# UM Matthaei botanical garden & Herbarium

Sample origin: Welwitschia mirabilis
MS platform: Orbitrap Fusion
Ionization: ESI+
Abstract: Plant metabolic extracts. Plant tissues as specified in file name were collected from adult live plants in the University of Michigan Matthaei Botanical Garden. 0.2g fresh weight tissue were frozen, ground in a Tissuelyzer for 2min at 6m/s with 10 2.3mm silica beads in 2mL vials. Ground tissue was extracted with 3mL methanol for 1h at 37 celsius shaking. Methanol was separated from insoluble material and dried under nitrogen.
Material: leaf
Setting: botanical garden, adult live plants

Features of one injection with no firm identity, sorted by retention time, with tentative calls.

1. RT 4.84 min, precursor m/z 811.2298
127.0392;213 <C6H7O3+>
187.0601;616 <C8H11O5+>
215.0553;65 <C9H11O6+>
337.0722;77 <C19H13O6+>
343.0813;56 <C18H15O7+>
355.0812;136 <C19H15O7+>
367.0812;424 <C20H15O7+>
379.0824;65 <C21H15O7+>
385.0923;460 <C20H17O8+>
391.0825;50 <C22H15O7+>
405.0938;44
409.0917;558 <C22H17O8+>
419.1101;44
421.0908;153 <C23H17O8+>
423.1069;41 <C23H19O8+>
433.0918;398 <C24H17O8+>
439.1031;45 <C23H19O9+>
451.1022;1000 <C24H19O9+>
469.1138;148 <C24H21O10+>
475.1050;137
487.1240;332 <C24H23O11+>
493.1156;44 <C26H21O10+>
505.1329;180 <C24H25O12+>
511.1251;218 <C26H23O11+>
511.1931;41
517.1080;49
529.1349;105 <C26H25O12+>
535.1238;85
553.1356;363 <C28H25O12+>
571.1438;82 <C28H27O13+>
655.1636;125
673.1768;187 <C32H33O16+>
757.1989;58 <C36H37O18+ loss of 3 H2O>
Assignment: Ion formula probably C36H43O21+.

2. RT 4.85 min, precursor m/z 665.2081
307.0610;126 <C18H11O5+>
313.0709;77 <C17H13O6+>
325.0703;230 <C18H13O6+>
337.0695;302 <C19H13O6+>
343.0810;245 <C18H15O7+>
344.0834;248
349.0731;75
355.0828;261 <C19H15O7+>
365.1033;68 <C21H17O6+>
367.0845;87
368.0846;72
375.0855;99
379.0810;579 <C21H15O7+>
385.0718;74
391.0810;354
392.0829;109
403.0805;359
409.0905;265 <C22H17O8+>
410.0951;295
421.0920;1000
439.1022;239 <C23H19O9+>
445.0934;154
457.1137;393 <C23H21O10+>
479.1330;73
481.1147;164
497.1448;118 <C26H25O10+>
499.1202;90
505.1136;159
509.1449;224
523.1248;422
527.1548;472 <C27H27O11+>
551.1568;89 <C29H27O11+>
581.1711;68
593.1660;101 <C31H29O12+ loss of H8O4>
611.1758;184 <C31H31O13+ loss of 3 H2O>
629.1876;120 <C31H33O14+ loss of 2 H2O>
Assignment: Ion C31H37O16+, likely [M+H]+ of C31H36O16; structure open. Class: Flavonoids.

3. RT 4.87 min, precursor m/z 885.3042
355.0819;94 <C19H15O7+>
367.0827;313 <C20H15O7+>
385.0907;381 <C20H17O8+>
409.0928;415 <C22H17O8+>
421.0908;147 <C23H17O8+>
433.0919;287 <C24H17O8+>
439.1006;111 <C23H19O9+>
451.1024;1000 <C24H19O9+>
469.1136;225 <C24H21O10+>
475.1054;126 <C26H19O9+>
487.1221;297 <C24H23O11+>
511.1236;226 <C26H23O11+>
517.1206;94 <C21H25O15+>
529.1340;83 <C26H25O12+>
535.1223;189
539.1423;84 <C24H27O14+>
553.1339;677
567.1838;261 <C30H31O11+>
571.1468;209 <C28H27O13+>
585.1968;590 <C30H33O12+>
613.1583;255 <C23H33O19+>
637.7490;78
667.1990;100
669.2183;169
715.1879;167
745.9135;100
747.2470;320 <C36H43O17+>
831.2632;116
Assignment: Ion formula probably C40H53O22+.

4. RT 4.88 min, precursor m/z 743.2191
82.8663;42
85.0292;44 <C4H5O2+>
107.0493;98 <C7H7O+>
147.0440;141 <C9H7O2+>
307.0596;118 <C18H11O5+>
325.0708;169 <C18H13O6+>
337.0700;354 <C19H13O6+>
349.0723;76 <C20H13O6+>
355.0804;384 <C19H15O7+>
361.0742;47
365.1026;73 <C21H17O6+>
375.0853;71 <C22H15O6+>
379.0812;544 <C21H15O7+>
391.0808;203 <C22H15O7+>
403.0805;346 <C23H15O7+>
409.0935;153 <C22H17O8+>
421.0914;1000 <C23H17O8+>
435.1226;40
439.1013;187 <C23H19O9+>
443.8272;41
445.0930;141 <C25H17O8+>
457.1133;289 <C23H21O10+>
463.1000;52
475.1252;155 <C23H23O11+>
481.1151;230 <C25H21O10+>
487.1042;47 <C27H19O9+>
499.1228;104 <C25H23O11+>
505.1136;171 <C27H21O10+>
523.1241;475 <C27H23O11+>
541.1365;98 <C27H25O12+>
551.5430;43
587.1541;146
605.1651;303 <C32H29O12+>
689.1885;71 <C36H33O14+ loss of 3 H2O>
707.2005;46 <C36H35O15+ loss of 2 H2O>
Assignment: Ion formula probably C36H39O17+. This ion alone may not settle the call.

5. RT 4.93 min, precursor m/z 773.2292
107.0494;123 <C7H7O+>
147.0441;138 <C9H7O2+>
167.0699;88 <C9H11O3+>
177.0549;278 <C10H9O3+>
325.0713;125 <C18H13O6+>
337.0700;109 <C19H13O6+>
343.0809;97 <C18H15O7+>
355.0811;236 <C19H15O7+>
367.0822;298 <C20H15O7+>
379.0784;148
385.0923;290 <C20H17O8+>
391.0787;98
397.0918;88 <C21H17O8+>
403.0793;126
409.0909;525 <C22H17O8+>
421.0916;419 <C23H17O8+>
433.0913;292 <C24H17O8+>
439.1031;142 <C23H19O9+>
451.0446;89
451.1030;1000 <C24H19O9+>
457.1121;142 <C23H21O10+>
469.1120;139 <C24H21O10+>
475.1050;140 <C26H19O9+>
481.1099;83
487.1212;215
505.1302;168
511.1281;250 <C19H27O16+>
523.1242;88 <C27H23O11+>
529.1357;166 <C26H25O12+>
535.1226;128 <C28H23O11+>
553.1337;465 <C28H25O12+>
571.1415;92
617.1642;180
635.1774;431 <C33H31O13+>
719.1925;100
746.7773;89
Assignment: Ion formula probably C37H41O18+.

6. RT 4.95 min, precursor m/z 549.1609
313.0704;235 <C17H13O6+>
325.0700;64 <C18H13O6+>
343.0811;842 <C18H15O7+>
353.1021;85 <C20H17O6+>
367.0811;464 <C20H15O7+>
381.0969;47 <C21H17O7+>
391.0810;130
409.0915;1000
427.1021;77 <C22H19O9+>
513.1392;142 <C26H25O11+ loss of 2 H2O>
531.1496;110 <C26H27O12+ loss of H2O>
Assignment: Ion C26H29O13+, likely [M+H]+ of C26H28O13; structure open. Class: Flavonoids.

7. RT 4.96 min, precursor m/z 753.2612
83.0862;43 <C6H11+>
147.0445;41 <C9H7O2+>
177.0542;89 <C10H9O3+>
313.0708;110 <C17H13O6+>
325.0710;41 <C18H13O6+>
337.0703;55 <C19H13O6+>
343.0810;687 <C18H15O7+>
355.0820;131 <C19H15O7+>
367.0813;494 <C20H15O7+>
379.0806;85 <C21H15O7+>
385.0921;258 <C20H17O8+>
391.0817;114 <C22H15O7+>
409.0917;1000 <C22H17O8+>
421.0915;159
427.1021;132 <C22H19O9+>
433.0906;180
439.0999;62
445.1128;74 <C22H21O10+>
451.1024;616
457.1120;46 <C23H21O10+>
469.1138;153 <C24H21O10+>
475.1053;82
487.1223;221 <C24H23O11+>
493.1143;57
505.1329;150 <C24H25O12+>
511.1234;160
529.1370;84 <C26H25O12+>
535.1254;109
553.1348;319
555.1841;122 <C29H31O11+>
571.1445;79
573.1965;259 <C29H33O12+>
591.2054;108 <C29H35O13+>
597.1983;109
615.2091;152 <C31H35O13+>
Assignment: Ion C35H45O18+, likely [M+H]+ of C35H44O18; structure open. A better scan would help confirm this.

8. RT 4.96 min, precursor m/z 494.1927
402.1808;142 <C24H24N3O3+ loss of C2H4O4>
420.1916;964 <C24H26N3O4+ loss of C2H2O3>
464.1818;231 <C25H26N3O6+ loss of CH2O>
476.1822;39 <C26H26N3O6+ loss of H2O>
494.1921;1000 <C26H28N3O7+ (precursor)>
Assignment: Ion formula probably C26H28N3O7+.

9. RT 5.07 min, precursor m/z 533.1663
83.0498;58 <C5H7O+>
283.0598;163 <C16H11O5+>
295.0602;46 <C17H11O5+>
313.0706;807 <C17H13O6+>
323.0905;60 <C19H15O5+>
337.0706;424 <C19H13O6+>
361.0704;101
379.0812;1000
397.0915;69 <C21H17O8+>
415.1033;47 <C21H19O9+>
479.1349;99 <C26H23O9+ loss of 3 H2O>
497.1448;132 <C26H25O10+ loss of 2 H2O>
515.1564;78 <C26H27O11+ loss of H2O>
Assignment: Ion C26H29O12+, likely [M+H]+ of C26H28O12; structure open. Class: Flavonoids.

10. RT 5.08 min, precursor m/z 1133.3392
107.0496;214 <C7H7O+>
199.0752;96 <C13H11O2+>
215.0702;508 <C13H11O3+>
227.0700;56 <C14H11O3+>
229.0857;155 <C14H13O3+>
265.0479;71
331.0963;52 <C21H15O4+>
341.0796;44 <C22H13O4+>
343.0972;54 <C22H15O4+>
345.0755;44 <C21H13O5+>
347.0917;259 <C21H15O5+>
359.0913;709 <C22H15O5+>
371.0931;45 <C23H15O5+>
435.1246;70 <C28H19O5+>
439.1172;89 <C27H19O6+>
451.1164;56 <C28H19O6+>
453.1332;291 <C28H21O6+>
463.1173;41 <C29H19O6+>
465.1335;48 <C29H21O6+>
477.1357;102 <C30H21O6+>
505.1298;59 <C31H21O7+>
585.1537;59
587.1686;61
597.1565;61
599.1701;201
691.1957;268 <C43H31O9+>
785.2382;128 <C49H37O10+>
851.2174;70 <C52H35O12+>
927.2343;42 <C54H39O15+>
932.2335;48
933.2509;60 <C57H41O13+>
945.2559;255 <C58H41O13+>
1021.2852;81 <C64H45O13+>
1027.2896;45
1039.2964;1000 <C64H47O14+ loss of C6H6O>
1133.3392;112 <C70H53O15+ (precursor)>
Assignment: Ion C70H53O15+, likely [M+H]+ of C70H52O15; structure open. Class: 2-arylbenzofuran flavonoids.

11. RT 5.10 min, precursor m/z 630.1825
70.0658;93
168.0657;190 <C8H10NO3+>
274.1293;90 <C12H20NO6+>
313.0710;193 <C17H13O6+>
325.0715;63 <C18H13O6+>
343.0815;813 <C18H15O7+>
353.1008;98 <C20H17O6+>
363.0870;55 <C21H15O6+>
367.0813;504 <C20H15O7+>
381.0989;63 <C21H17O7+>
391.0820;136 <C22H15O7+>
409.0917;1000 <C22H17O8+>
427.1023;82 <C22H19O9+>
445.1135;64 <C22H21O10+>
594.1591;141 <C30H28NO12+ loss of 2 H2O>
612.1747;86 <C30H30NO13+ loss of H2O>
Assignment: Ion formula probably C30H32NO14+.

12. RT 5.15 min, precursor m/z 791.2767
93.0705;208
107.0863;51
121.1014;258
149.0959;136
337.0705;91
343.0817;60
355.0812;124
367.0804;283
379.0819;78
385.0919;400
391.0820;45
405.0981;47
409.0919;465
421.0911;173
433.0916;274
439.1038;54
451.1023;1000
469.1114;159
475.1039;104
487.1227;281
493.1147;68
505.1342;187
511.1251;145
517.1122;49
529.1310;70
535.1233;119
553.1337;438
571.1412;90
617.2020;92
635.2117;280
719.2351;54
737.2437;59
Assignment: Small ions: 121.1014 C9H13+, 107.0863 C8H11+, 93.0705 C7H9+. No formula scored well. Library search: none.

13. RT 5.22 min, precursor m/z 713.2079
91.0548;57 <C7H7+>
307.0592;93
325.0703;128
337.0704;336
349.0707;80 <C20H13O6+>
355.0809;333
361.0694;49
365.1026;55 <C21H17O6+>
375.0862;60
379.0811;545
385.0686;44 <C21H14NaO6+>
391.0808;203
403.0810;386
409.0927;68 <C22H17O8+>
421.0915;1000
439.1027;139
445.0922;137 <C23H18NaO8+>
457.1131;213
463.1020;66
475.1235;126
481.1130;229
487.1024;74 <C25H20NaO9+>
499.1247;92 <C25H23O11+>
505.1127;140 <C25H22NaO10+>
523.1232;451
541.1351;80
557.1443;219 <C31H25O10+>
575.1547;355
659.1761;91
677.1878;54
Assignment: Ion C33H38NaO16+, likely [M+Na]+ of C33H38O16; structure open. This ion alone may not settle the call.

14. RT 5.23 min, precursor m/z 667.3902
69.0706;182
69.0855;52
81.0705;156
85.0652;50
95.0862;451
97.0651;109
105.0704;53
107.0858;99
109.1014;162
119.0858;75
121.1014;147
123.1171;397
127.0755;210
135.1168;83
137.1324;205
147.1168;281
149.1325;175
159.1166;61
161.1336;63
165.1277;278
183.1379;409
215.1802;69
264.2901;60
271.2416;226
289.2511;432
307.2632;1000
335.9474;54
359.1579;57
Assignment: Small ions: 165.1277 C11H17O+, 159.1166 C12H15+, 149.1325 C11H17+, 147.1168 C11H15+, 137.1324 C10H17+, 135.1168 C10H15+, 127.0755 C7H11O2+, 123.1171 C9H15+, 121.1014 C9H13+, 119.0858 C9H11+, 109.1014 C8H13+, 107.0858 C8H11+, 105.0704 C8H9+, 97.0651 C6H9O+, 95.0862 C7H11+, 81.0705 C6H9+, 69.0706 C5H9+. No formula scored well. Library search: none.

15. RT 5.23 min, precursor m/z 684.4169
69.0709;59 <C5H9+>
81.0706;93 <C6H9+>
93.0704;72 <C7H9+>
95.0860;192 <C7H11+>
107.0860;63 <C8H11+>
109.1014;79 <C8H13+>
121.1016;76 <C9H13+>
123.1170;252 <C9H15+>
127.0752;74 <C7H11O2+>
135.1170;78 <C10H15+>
137.1328;80 <C10H17+>
147.1170;143 <C11H15+>
149.1324;91 <C11H17+>
161.1332;54 <C12H17+>
165.1272;115 <C11H17O+>
177.1644;46 <C13H21+>
183.1382;182 <C11H19O2+>
271.2418;203 <C20H31+>
289.2526;343 <C20H33O+>
307.2631;1000 <C20H35O2+>
325.2740;147 <C20H37O3+>
Assignment: Ion formula probably C32H62NO14+.

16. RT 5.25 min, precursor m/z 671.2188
151.0392;1000 <C8H7O3+>
245.0801;58 <C14H13O4+>
251.0926;56 <C13H15O5+>
263.0915;137 <C14H15O5+>
275.0918;54 <C15H15O5+>
287.0921;125 <C16H15O5+>
299.0934;67
305.1004;203
313.0713;44 <C17H13O6+>
317.1027;212 <C17H17O6+>
329.1011;281 <C18H17O6+>
341.1038;72 <C19H17O6+>
343.0825;48 <C18H15O7+>
347.1123;136 <C18H19O7+>
353.1006;183 <C20H17O6+>
365.1213;49
371.1133;165 <C20H19O7+>
383.1152;122
395.1127;53
413.1245;119 <C22H21O8+>
431.1339;66 <C22H23O9+>
449.1456;141 <C22H25O10+>
609.4667;41
Assignment: Ion formula probably C30H39O17+.
